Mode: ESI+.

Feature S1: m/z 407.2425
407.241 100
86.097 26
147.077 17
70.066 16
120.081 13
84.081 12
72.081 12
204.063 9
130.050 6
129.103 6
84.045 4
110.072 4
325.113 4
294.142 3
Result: By mass alone: 130.050 C5H8NO3+, 129.103 C6H13N2O+, 120.081 C8H10N+, 86.097 C5H12N+, 84.081 C5H10N+, 84.045 C4H6NO+, 72.081 C4H10N+, 70.066 C4H8N+. Commonly read as 120.081 (phenylalanine immonium), 86.097 (leucine or isoleucine immonium), 84.081 (lysine or pipecolate immonium), though other structures fit. Elutes at 113 s.
